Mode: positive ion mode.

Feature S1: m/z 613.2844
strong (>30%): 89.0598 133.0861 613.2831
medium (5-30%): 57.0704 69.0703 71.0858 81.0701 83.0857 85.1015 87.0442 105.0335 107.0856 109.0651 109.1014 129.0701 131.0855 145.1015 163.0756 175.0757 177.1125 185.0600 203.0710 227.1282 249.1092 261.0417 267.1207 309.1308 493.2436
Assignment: Low-mass fragments fit 145.1015 C11H13+, 133.0861 C6H13O3+, 131.0855 C10H11+, 129.0701 C10H9+, 109.1014 C8H13+, 109.0651 C7H9O+, 107.0856 C8H11+, 89.0598 C4H9O2+, 87.0442 C4H7O2+, 85.1015 C6H13+, 83.0857 C6H11+, 81.0701 C6H9+, 71.0858 C5H11+, 69.0703 C5H9+, 57.0704 C4H9+. Commonly read as 133.0861 (polyethylene glycol unit), 89.0598 (polyethylene glycol unit), though other structures fit. RT 382 s.

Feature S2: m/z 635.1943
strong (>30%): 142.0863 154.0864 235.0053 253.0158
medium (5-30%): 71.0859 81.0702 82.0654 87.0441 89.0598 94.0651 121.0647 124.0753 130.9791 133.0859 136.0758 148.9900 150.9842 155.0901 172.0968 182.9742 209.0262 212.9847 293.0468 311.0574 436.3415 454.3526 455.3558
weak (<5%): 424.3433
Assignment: Low-mass fragments fit 154.0864 C8H12NO2+, 142.0863 C7H12NO2+, 136.0758 C8H10NO+, 94.0651 C6H8N+, 89.0598 C4H9O2+, 87.0441 C4H7O2+, 82.0654 C5H8N+, 81.0702 C6H9+, 71.0859 C5H11+. Commonly read as 89.0598 (polyethylene glycol unit), though other structures fit. RT 384 s.

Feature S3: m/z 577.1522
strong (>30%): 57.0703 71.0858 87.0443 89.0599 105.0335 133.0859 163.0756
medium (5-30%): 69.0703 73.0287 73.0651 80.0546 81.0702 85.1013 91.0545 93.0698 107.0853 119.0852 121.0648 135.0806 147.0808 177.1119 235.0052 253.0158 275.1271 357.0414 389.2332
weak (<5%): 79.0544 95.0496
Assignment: Formula candidates: C25H30NaO14+ (97% of fragment height); C22H29N2O16+ (97% of fragment height); C31H29O9S+ (97% of fragment height). Low-mass fragments fit 135.0806 C9H11O+, 121.0648 C8H9O+, 119.0852 C9H11+, 107.0853 C8H11+, 93.0698 C7H9+, 91.0545 C7H7+, 89.0599 C4H9O2+, 87.0443 C4H7O2+, 85.1013 C6H13+, 81.0702 C6H9+, 73.0651 C4H9O+, 73.0287 C3H5O2+, 71.0858 C5H11+, 69.0703 C5H9+, 57.0703 C4H9+. Commonly read as 89.0599 (polyethylene glycol unit), though other structures fit. RT 384 s.

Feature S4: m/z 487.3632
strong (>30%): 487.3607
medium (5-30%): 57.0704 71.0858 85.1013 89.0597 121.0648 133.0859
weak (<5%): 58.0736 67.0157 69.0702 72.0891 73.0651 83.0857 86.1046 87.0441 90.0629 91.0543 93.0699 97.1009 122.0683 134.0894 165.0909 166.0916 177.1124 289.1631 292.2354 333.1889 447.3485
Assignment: Formula candidates: C27H51O7+ (80% of fragment height). If right, neutral C27H50O7, [M+H]+. Under C27H51O7+: fragments: 289.1631 C14H25O6+, 165.0909 C10H13O2+, 121.0648 C8H9O+, 97.1009 C7H13+, 93.0699 C7H9+, 91.0543 C7H7+, 87.0441 C4H7O2+, 85.1013 C6H13+, 83.0857 C6H11+, 73.0651 C4H9O+, 71.0858 C5H11+, 69.0702 C5H9+, 57.0704 C4H9+. RT 416 s.

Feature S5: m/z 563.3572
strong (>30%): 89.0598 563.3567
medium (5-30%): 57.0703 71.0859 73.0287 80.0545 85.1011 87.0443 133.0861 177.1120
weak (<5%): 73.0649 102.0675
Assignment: Formula candidates: C32H51O8+ (85% of fragment height). Under C32H51O8+: peaks explained: 87.0443 C4H7O2+, 85.1011 C6H13+, 73.0287 C3H5O2+, 71.0859 C5H11+, 57.0703 C4H9+. RT 425 s.

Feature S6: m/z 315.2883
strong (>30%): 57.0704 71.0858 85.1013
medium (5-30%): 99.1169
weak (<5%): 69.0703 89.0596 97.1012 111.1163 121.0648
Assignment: Ion C19H39O3+, likely [M+H]+ of C19H38O3; structure open. Estimated probability 0.78. RT 430 s.
Annotated peaks: 57.0704 C4H9+ | 69.0703 C5H9+ | 71.0858 C5H11+ | 85.1013 C6H13+ | 99.1169 C7H15+

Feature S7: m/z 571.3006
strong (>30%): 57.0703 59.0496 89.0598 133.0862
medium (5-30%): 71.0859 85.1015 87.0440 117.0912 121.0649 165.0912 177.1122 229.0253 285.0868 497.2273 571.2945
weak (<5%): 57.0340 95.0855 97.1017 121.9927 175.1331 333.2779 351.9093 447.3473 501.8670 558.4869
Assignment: Formula candidates: C31H43N2O8+ (92% of fragment height). Low-mass fragments fit 133.0862 C6H13O3+, 121.0649 C8H9O+, 117.0912 C6H13O2+, 89.0598 C4H9O2+, 87.0440 C4H7O2+, 85.1015 C6H13+, 71.0859 C5H11+, 59.0496 C3H7O+, 57.0703 C4H9+. Commonly read as 133.0862 (polyethylene glycol unit), 89.0598 (polyethylene glycol unit), though other structures fit. RT 463 s.

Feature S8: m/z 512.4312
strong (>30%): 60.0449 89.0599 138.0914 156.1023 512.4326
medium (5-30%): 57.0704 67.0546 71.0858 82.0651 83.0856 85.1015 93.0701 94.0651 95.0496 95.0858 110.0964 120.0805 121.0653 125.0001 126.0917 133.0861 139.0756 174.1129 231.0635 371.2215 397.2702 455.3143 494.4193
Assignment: Low-mass fragments fit 174.1129 C8H16NO3+, 156.1023 C8H14NO2+, 138.0914 C8H12NO+, 133.0861 C6H13O3+, 126.0917 C7H12NO+, 121.0653 C8H9O+, 120.0805 C8H10N+, 110.0964 C7H12N+, 95.0858 C7H11+, 95.0496 C6H7O+, 94.0651 C6H8N+, 93.0701 C7H9+, 89.0599 C4H9O2+, 85.1015 C6H13+, 83.0856 C6H11+, 82.0651 C5H8N+, 71.0858 C5H11+, 67.0546 C5H7+, 60.0449 C2H6NO+, 57.0704 C4H9+. Commonly read as 133.0861 (polyethylene glycol unit), 89.0599 (polyethylene glycol unit), though other structures fit. RT 476 s.

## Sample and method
MS platform: Q Exactive
Run details: method: C18 RP-UHPLC Q Exactive positive; run type: blank
Study: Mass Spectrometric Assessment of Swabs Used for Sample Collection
Tags: Swab, metabolomics, GNPS, feces
Repository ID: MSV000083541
